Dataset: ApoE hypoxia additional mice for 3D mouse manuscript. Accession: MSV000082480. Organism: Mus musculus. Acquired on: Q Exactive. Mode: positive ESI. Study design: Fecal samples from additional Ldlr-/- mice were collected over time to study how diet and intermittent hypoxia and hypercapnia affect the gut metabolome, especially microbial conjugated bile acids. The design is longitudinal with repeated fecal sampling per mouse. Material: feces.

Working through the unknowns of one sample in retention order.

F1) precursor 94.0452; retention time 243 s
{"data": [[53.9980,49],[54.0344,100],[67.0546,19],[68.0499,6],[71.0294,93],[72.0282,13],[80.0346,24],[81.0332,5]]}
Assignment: Formula: undetermined. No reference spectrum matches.

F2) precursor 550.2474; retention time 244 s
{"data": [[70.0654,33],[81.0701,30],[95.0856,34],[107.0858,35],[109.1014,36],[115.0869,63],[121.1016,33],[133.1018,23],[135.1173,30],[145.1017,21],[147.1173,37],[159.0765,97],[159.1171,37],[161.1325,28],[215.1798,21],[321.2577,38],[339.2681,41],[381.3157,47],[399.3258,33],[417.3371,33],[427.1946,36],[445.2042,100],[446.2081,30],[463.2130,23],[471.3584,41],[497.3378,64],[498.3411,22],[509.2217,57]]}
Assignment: Fragments with one fitting formula: 161.1325 C12H17+, 159.1171 C12H15+, 159.0765 C6H11N2O3+, 147.1173 C11H15+, 145.1017 C11H13+, 135.1173 C10H15+, 133.1018 C10H13+, 121.1016 C9H13+, 115.0869 C5H11N2O+, 109.1014 C8H13+, 107.0858 C8H11+, 95.0856 C7H11+, 81.0701 C6H9+, 70.0654 C4H8N+. Formula: undetermined. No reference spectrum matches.

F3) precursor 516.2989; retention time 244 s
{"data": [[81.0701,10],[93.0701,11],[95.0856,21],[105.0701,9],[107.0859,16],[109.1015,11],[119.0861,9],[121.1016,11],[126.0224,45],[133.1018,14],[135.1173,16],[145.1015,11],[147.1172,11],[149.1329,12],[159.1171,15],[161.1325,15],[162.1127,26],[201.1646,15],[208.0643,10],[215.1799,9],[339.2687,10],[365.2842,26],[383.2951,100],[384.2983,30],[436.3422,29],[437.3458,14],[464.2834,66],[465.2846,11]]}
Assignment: Precursor loses SO3 to 436.3422. Fragments with one fitting formula: 161.1325 C12H17+, 159.1171 C12H15+, 149.1329 C11H17+, 147.1172 C11H15+, 145.1015 C11H13+, 135.1173 C10H15+, 133.1018 C10H13+, 121.1016 C9H13+, 119.0861 C9H11+, 109.1015 C8H13+, 107.0859 C8H11+, 105.0701 C8H9+, 95.0856 C7H11+, 93.0701 C7H9+, 81.0701 C6H9+. Formula: undetermined. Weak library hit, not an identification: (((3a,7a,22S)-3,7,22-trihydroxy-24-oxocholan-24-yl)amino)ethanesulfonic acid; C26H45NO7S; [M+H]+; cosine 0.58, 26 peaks.

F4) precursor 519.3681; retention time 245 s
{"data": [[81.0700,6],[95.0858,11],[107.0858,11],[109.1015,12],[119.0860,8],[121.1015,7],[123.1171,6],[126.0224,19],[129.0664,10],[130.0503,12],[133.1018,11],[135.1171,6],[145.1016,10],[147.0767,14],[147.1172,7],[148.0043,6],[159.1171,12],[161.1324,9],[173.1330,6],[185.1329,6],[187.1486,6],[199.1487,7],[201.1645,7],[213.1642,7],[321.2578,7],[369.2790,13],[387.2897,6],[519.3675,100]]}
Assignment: Fragments with one fitting formula: 173.1330 C13H17+, 161.1324 C12H17+, 159.1171 C12H15+, 147.1172 C11H15+, 147.0767 C5H11N2O3+, 145.1016 C11H13+, 135.1171 C10H15+, 133.1018 C10H13+, 130.0503 C5H8NO3+, 129.0664 C5H9N2O2+, 123.1171 C9H15+, 121.1015 C9H13+, 119.0860 C9H11+, 109.1015 C8H13+, 107.0858 C8H11+, 95.0858 C7H11+, 81.0700 C6H9+. Formula: undetermined. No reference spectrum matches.

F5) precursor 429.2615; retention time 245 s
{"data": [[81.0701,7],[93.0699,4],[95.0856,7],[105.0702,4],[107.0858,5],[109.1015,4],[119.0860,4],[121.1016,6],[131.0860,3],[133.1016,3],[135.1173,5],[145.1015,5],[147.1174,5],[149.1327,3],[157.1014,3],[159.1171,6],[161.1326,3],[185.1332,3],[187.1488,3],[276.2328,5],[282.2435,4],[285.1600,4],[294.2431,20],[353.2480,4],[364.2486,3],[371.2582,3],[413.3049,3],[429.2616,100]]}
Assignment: Likely formula C24H38O5 ([M+Na]+, ion C24H38NaO5+). Likely class: Steroids and steroid derivatives.
Fragment ions: m/z 81.0701 C6H9+; m/z 93.0699 C7H9+; m/z 95.0856 C7H11+; m/z 105.0702 C8H9+; m/z 107.0858 C8H11+; m/z 109.1015 C8H13+; m/z 119.0860 C9H11+; m/z 121.1016 C9H13+; m/z 131.0860 C10H11+; m/z 133.1016 C10H13+; m/z 135.1173 C10H15+; m/z 145.1015 C11H13+; m/z 147.1174 C11H15+; m/z 149.1327 C11H17+; m/z 157.1014 C12H13+; m/z 159.1171 C12H15+; m/z 161.1326 C12H17+; m/z 185.1332 C14H17+; m/z 187.1488 C14H19+; m/z 429.2616 C24H38NaO5+ (precursor)
Candidates for C24H38O5 [M+Na]+, with the chance of each: 3-Dehydrocholic acid, CC(CCC(=O)O)C1CCC2C3C(O)CC4CC(=O)CCC4(C)C3CC(O)C12C (0.40); CC(CCC(=O)O)C1CC(=O)C2C3CCC4CC(O)CCC4(C)C3CC(O)C12C (0.05); 3alpha,6beta,7beta-Trihydroxy-5beta-chol-22-en-24-oic Acid, CC(C=CC(=O)O)C1CCC2C3C(O)C(O)C4CC(O)CCC4(C)C3CCC12C (0.04); none of these (0.51)

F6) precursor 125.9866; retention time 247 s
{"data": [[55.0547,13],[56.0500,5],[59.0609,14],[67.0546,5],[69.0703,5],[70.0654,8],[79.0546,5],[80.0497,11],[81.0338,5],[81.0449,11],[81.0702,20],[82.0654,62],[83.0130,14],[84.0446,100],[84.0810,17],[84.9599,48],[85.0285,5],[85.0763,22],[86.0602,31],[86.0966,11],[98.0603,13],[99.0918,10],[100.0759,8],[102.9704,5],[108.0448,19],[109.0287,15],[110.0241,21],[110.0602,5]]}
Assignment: Formula: undetermined. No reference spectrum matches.

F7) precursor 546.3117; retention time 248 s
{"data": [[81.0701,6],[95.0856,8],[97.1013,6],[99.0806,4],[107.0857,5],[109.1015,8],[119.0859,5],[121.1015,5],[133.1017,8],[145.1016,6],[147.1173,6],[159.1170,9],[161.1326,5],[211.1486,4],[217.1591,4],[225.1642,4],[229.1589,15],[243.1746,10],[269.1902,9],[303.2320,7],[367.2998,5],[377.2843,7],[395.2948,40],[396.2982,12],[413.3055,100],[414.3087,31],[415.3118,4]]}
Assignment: Best ion formula, uncertain: C27H48NO8S+.

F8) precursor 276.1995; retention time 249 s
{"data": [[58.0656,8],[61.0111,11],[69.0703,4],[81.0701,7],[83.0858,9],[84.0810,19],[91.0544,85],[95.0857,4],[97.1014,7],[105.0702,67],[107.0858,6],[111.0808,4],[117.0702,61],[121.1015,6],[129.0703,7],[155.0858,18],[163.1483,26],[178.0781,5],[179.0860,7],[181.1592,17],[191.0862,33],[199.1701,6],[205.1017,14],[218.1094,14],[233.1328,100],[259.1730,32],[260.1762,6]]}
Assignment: Precursor loses NH3 to 259.1730. Fragments with one fitting formula: 97.1014 C7H13+, 84.0810 C5H10N+, 83.0858 C6H11+, 58.0656 C3H8N+. Formula: undetermined. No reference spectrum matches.

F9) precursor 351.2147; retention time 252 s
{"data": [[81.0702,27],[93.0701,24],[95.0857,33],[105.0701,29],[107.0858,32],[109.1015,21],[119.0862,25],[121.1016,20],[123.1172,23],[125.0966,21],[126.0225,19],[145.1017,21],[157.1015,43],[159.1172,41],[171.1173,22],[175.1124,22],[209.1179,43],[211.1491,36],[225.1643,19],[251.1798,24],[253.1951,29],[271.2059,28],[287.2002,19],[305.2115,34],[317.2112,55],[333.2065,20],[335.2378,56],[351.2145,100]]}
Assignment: Best ion formula, uncertain: C18H32NaO5+. This ion alone may not settle the call.
Fragment ions: m/z 81.0702 C6H9+; m/z 93.0701 C7H9+; m/z 95.0857 C7H11+; m/z 105.0701 C8H9+; m/z 107.0858 C8H11+; m/z 109.1015 C8H13+; m/z 119.0862 C9H11+; m/z 121.1016 C9H13+; m/z 123.1172 C9H15+; m/z 125.0966 C8H13O+; m/z 145.1017 C11H13+; m/z 157.1015 C12H13+ (C6H19NaO5 lost); m/z 159.1172 C12H15+ (C6H17NaO5 lost); m/z 171.1173 C13H15+ (C5H17NaO5 lost); m/z 175.1124 C12H15O+ (C6H17NaO4 lost); m/z 209.1179 C12H17O3+ (C6H15NaO2 lost); m/z 211.1491 C16H19+ (C2H13NaO5 lost); m/z 225.1643 C17H21+ (CH11NaO5 lost); m/z 287.2002 C17H28NaO2+ (CH2O2 + H2O lost); m/z 351.2145 C18H32NaO5+ (precursor)

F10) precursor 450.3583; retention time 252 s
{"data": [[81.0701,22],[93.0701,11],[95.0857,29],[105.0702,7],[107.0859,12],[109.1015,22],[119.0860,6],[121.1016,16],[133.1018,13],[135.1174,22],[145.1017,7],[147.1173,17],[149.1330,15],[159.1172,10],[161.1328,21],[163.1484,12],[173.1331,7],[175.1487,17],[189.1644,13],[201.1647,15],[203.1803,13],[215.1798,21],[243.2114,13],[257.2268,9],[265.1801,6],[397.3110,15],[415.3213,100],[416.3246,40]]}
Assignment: Likely formula C27H44O4 ([M+NH4]+, ion C27H48NO4+). Likely class: Steroids and steroid derivatives.
Fragment ions: m/z 81.0701 C6H9+; m/z 93.0701 C7H9+; m/z 95.0857 C7H11+; m/z 105.0702 C8H9+; m/z 107.0859 C8H11+; m/z 109.1015 C8H13+; m/z 119.0860 C9H11+; m/z 121.1016 C9H13+; m/z 133.1018 C10H13+; m/z 135.1174 C10H15+; m/z 145.1017 C11H13+; m/z 147.1173 C11H15+; m/z 149.1330 C11H17+; m/z 159.1172 C12H15+; m/z 161.1328 C12H17+; m/z 163.1484 C12H19+; m/z 173.1331 C13H17+; m/z 175.1487 C13H19+; m/z 189.1644 C14H21+; m/z 201.1647 C15H21+; m/z 203.1803 C15H23+; m/z 215.1798 C16H23+; m/z 243.2114 C18H27+; m/z 257.2268 C19H29+ (C8H19NO4 lost); m/z 265.1801 C16H25O3+ (C11H23NO lost); m/z 397.3110 C27H41O2+ (2 H2O + NH3 lost); m/z 415.3213 C27H43O3+ (H2O + NH3 lost)

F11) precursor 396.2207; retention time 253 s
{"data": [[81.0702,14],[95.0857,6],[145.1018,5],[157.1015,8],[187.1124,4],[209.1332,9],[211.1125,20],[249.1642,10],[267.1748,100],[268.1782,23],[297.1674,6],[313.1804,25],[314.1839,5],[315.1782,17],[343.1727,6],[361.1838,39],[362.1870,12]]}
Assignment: Likely formula C21H30O4S ([M+NH4]+, ion C21H34NO4S+).
Fragment ions: m/z 81.0702 C6H9+; m/z 95.0857 C7H11+; m/z 145.1018 C11H13+; m/z 157.1015 C12H13+; m/z 187.1124 C13H15O+; m/z 209.1332 C16H17+ (C5H17NO4S lost); m/z 211.1125 C15H15O+ (C6H19NO3S lost); m/z 249.1642 C19H21+ (C2H13NO4S lost); m/z 267.1748 C19H23O+ (C2H11NO3S lost); m/z 297.1674 C20H25S+ (CH9NO4 lost); m/z 313.1804 C20H25O3+ (CH9NOS lost); m/z 315.1782 C20H27OS+ (CH7NO3 lost); m/z 343.1727 C21H27O2S+ (2 H2O + NH3 lost); m/z 361.1838 C21H29O3S+ (H2O + NH3 lost)

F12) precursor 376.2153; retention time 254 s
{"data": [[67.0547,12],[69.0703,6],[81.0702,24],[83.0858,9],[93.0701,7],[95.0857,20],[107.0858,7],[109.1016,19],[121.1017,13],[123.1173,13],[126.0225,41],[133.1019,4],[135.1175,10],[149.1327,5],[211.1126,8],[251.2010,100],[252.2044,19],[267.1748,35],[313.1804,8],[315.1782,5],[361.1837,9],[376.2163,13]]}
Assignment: A weak lead: FA 16:2;O amide of taurine, C18H33NO5S, [M+H]+.
Fragment ions: m/z 67.0547 C5H7+; m/z 69.0703 C5H9+; m/z 81.0702 C6H9+; m/z 83.0858 C6H11+; m/z 93.0701 C7H9+; m/z 95.0857 C7H11+; m/z 107.0858 C8H11+; m/z 109.1016 C8H13+; m/z 121.1017 C9H13+; m/z 123.1173 C9H15+; m/z 126.0225 C2H8NO3S+; m/z 133.1019 C10H13+; m/z 135.1175 C10H15+; m/z 149.1327 C11H17+; m/z 211.1126 C15H15O+ (C3H19NO4S lost); m/z 251.2010 C16H27O2+ (C2H7NO3S lost); m/z 376.2163 C18H34NO5S+ (precursor)

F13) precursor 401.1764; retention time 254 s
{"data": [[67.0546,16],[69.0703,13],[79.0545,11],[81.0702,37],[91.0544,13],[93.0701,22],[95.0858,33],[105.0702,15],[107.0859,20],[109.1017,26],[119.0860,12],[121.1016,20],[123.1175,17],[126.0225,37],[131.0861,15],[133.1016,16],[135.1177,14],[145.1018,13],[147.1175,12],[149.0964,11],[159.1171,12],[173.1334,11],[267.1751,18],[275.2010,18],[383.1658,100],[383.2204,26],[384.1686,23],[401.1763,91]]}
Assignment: Likely formula C21H30O4S ([M+Na]+, ion C21H30NaO4S+). This ion alone may not settle the call.
Fragment ions: m/z 67.0546 C5H7+; m/z 69.0703 C5H9+; m/z 79.0545 C6H7+; m/z 81.0702 C6H9+; m/z 91.0544 C7H7+; m/z 93.0701 C7H9+; m/z 95.0858 C7H11+; m/z 105.0702 C8H9+; m/z 107.0859 C8H11+; m/z 109.1017 C8H13+; m/z 119.0860 C9H11+; m/z 121.1016 C9H13+; m/z 123.1175 C9H15+; m/z 131.0861 C10H11+; m/z 133.1016 C10H13+; m/z 135.1177 C10H15+; m/z 145.1018 C11H13+; m/z 147.1175 C11H15+; m/z 149.0964 C10H13O+; m/z 159.1171 C12H15+; m/z 173.1334 C13H17+; m/z 275.2010 C18H27O2+ (C3H3NaO2S lost); m/z 383.1658 C21H28NaO3S+ (H2O lost); m/z 401.1763 C21H30NaO4S+ (precursor)

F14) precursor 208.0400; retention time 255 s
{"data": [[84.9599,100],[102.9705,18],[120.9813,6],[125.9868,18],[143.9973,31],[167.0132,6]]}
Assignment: Probably not a sample metabolite as such: calcium adduct ion, CaC7H10N3O2+.

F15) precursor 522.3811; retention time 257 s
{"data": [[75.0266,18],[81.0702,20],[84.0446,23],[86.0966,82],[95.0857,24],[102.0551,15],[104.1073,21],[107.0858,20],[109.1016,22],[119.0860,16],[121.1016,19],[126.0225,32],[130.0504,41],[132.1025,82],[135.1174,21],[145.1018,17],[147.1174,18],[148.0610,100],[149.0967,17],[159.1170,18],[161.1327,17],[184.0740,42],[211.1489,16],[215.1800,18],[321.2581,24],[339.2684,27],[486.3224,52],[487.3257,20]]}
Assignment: Fragments with one fitting formula: 161.1327 C12H17+, 159.1170 C12H15+, 149.0967 C10H13O+, 147.1174 C11H15+, 145.1018 C11H13+, 135.1174 C10H15+, 132.1025 C6H14NO2+, 130.0504 C5H8NO3+, 121.1016 C9H13+, 119.0860 C9H11+, 109.1016 C8H13+, 107.0858 C8H11+, 104.1073 C5H14NO+, 102.0551 C4H8NO2+, 95.0857 C7H11+, 86.0966 C5H12N+, 84.0446 C4H6NO+, 81.0702 C6H9+. Formula: undetermined. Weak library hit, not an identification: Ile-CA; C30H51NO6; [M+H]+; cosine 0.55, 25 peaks.

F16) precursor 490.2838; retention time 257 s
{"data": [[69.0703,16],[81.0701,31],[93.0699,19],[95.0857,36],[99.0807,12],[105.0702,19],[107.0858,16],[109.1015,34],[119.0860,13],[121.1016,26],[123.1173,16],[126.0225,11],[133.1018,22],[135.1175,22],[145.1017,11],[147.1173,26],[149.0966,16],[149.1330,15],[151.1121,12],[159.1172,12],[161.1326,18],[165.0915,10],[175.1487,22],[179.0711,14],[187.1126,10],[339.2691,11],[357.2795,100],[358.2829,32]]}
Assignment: Likely formula C24H40O7S ([M+NH4]+, ion C24H44NO7S+).
Fragment ions: m/z 69.0703 C5H9+; m/z 81.0701 C6H9+; m/z 93.0699 C7H9+; m/z 95.0857 C7H11+; m/z 99.0807 C6H11O+; m/z 105.0702 C8H9+; m/z 107.0858 C8H11+; m/z 109.1015 C8H13+; m/z 119.0860 C9H11+; m/z 121.1016 C9H13+; m/z 123.1173 C9H15+; m/z 133.1018 C10H13+; m/z 135.1175 C10H15+; m/z 145.1017 C11H13+; m/z 147.1173 C11H15+; m/z 149.0966 C10H13O+; m/z 149.1330 C11H17+; m/z 151.1121 C10H15O+; m/z 159.1172 C12H15+; m/z 161.1326 C12H17+; m/z 165.0915 C10H13O2+; m/z 175.1487 C13H19+; m/z 179.0711 C10H11O3+; m/z 187.1126 C13H15O+
Candidates for C24H40O7S [M+NH4]+, with the chance of each: 3-Ketopetromyzonol sulfate, CC(CCCOS(=O)(=O)O)C1CCC2C3C(O)CC4CC(=O)CCC4(C)C3CC(O)C12C (0.13); CC(CCCO)C1CCC2C3C(O)CC4CC(=O)CCC4(C)C3CC(OS(=O)(=O)O)C12C (in silico) (0.03); none of these (0.84)

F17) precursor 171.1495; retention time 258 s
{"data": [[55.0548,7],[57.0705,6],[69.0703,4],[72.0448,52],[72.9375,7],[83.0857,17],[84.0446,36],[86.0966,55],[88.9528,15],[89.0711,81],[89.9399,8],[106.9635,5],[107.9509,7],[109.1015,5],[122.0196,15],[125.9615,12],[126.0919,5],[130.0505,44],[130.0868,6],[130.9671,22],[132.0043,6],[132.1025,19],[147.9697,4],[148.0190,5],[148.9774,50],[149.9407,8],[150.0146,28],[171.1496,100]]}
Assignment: Likely formula C9H18N2O ([M+H]+, ion C9H19N2O+).
Fragment ions: m/z 55.0548 C4H7+ (C5H12N2O lost); m/z 57.0705 C4H9+ (C5H10N2O lost); m/z 69.0703 C5H9+ (C4H10N2O lost); m/z 72.0448 C3H6NO+ (C6H13N lost); m/z 83.0857 C6H11+ (C3H8N2O lost); m/z 84.0446 C4H6NO+ (C5H13N lost); m/z 86.0966 C5H12N+ (C4H7NO lost); m/z 89.0711 C3H9N2O+ (C6H10 lost); m/z 109.1015 C8H13+ (CH6N2O lost); m/z 126.0919 C7H12NO+ (C2H7N lost); m/z 171.1496 C9H19N2O+ (precursor)

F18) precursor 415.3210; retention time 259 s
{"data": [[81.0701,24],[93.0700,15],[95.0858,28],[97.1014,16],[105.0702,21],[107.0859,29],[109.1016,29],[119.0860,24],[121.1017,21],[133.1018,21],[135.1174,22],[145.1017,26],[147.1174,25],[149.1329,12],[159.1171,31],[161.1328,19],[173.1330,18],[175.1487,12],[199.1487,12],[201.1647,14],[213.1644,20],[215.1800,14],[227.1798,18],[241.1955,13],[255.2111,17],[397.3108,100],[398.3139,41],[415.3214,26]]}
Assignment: [M+H-2H2O]+ of C27H46O5; a weak lead is trihydroxycholestanoic acid, CC(CCCC(C)C1CCC2C3C(O)CC4CC(O)CCC4(C)C3CC(O)C12C)C(=O)O or something close to it. Likely class: Steroids and steroid derivatives.
Fragment ions: m/z 81.0701 C6H9+; m/z 93.0700 C7H9+; m/z 95.0858 C7H11+; m/z 97.1014 C7H13+; m/z 105.0702 C8H9+; m/z 107.0859 C8H11+; m/z 109.1016 C8H13+; m/z 119.0860 C9H11+; m/z 121.1017 C9H13+; m/z 133.1018 C10H13+; m/z 135.1174 C10H15+; m/z 145.1017 C11H13+; m/z 147.1174 C11H15+; m/z 149.1329 C11H17+; m/z 159.1171 C12H15+; m/z 161.1328 C12H17+; m/z 173.1330 C13H17+; m/z 175.1487 C13H19+; m/z 199.1487 C15H19+; m/z 201.1647 C15H21+; m/z 213.1644 C16H21+; m/z 215.1800 C16H23+; m/z 227.1798 C17H23+ (C10H20O3 lost); m/z 241.1955 C18H25+ (C9H18O3 lost); m/z 255.2111 C19H27+ (C8H16O3 lost); m/z 397.3108 C27H41O2+ (H2O lost); m/z 415.3214 C27H43O3+ (precursor)
Candidates for C27H46O5 [M+H-2H2O]+, with the chance of each: trihydroxycholestanoic acid, CC(CCCC(C)C1CCC2C3C(O)CC4CC(O)CCC4(C)C3CC(O)C12C)C(=O)O (0.08); CCC1C(O)C2C(CC(O)C3(C)C(C(C)CC(C)C(=O)O)CCC23)C2(C)CCC(O)CC12 (0.03); none of these (0.89)

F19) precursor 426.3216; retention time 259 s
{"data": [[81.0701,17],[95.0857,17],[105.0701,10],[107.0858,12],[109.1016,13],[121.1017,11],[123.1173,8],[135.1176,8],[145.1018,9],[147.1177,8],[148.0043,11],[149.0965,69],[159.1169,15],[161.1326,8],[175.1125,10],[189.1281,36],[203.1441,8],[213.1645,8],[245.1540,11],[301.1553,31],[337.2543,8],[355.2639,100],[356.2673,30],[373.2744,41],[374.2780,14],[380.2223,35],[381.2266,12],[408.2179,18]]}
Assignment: [M+NH4]+ of C24H40O5; a weak lead is cholic acid, CC(CCC(=O)O)C1CCC2C3C(O)CC4CC(O)CCC4(C)C3CC(O)C12C or something close to it. Likely class: Steroids and steroid derivatives.
Fragment ions: m/z 81.0701 C6H9+; m/z 95.0857 C7H11+; m/z 105.0701 C8H9+; m/z 107.0858 C8H11+; m/z 109.1016 C8H13+; m/z 121.1017 C9H13+; m/z 123.1173 C9H15+; m/z 135.1176 C10H15+; m/z 145.1018 C11H13+; m/z 147.1177 C11H15+; m/z 149.0965 C10H13O+; m/z 159.1169 C12H15+; m/z 161.1326 C12H17+; m/z 175.1125 C12H15O+; m/z 189.1281 C13H17O+; m/z 203.1441 C14H19O+; m/z 213.1645 C16H21+; m/z 337.2543 C24H33O+ (H11NO4 lost); m/z 355.2639 C24H35O2+ (H9NO3 lost); m/z 373.2744 C24H37O3+ (2 H2O + NH3 lost)
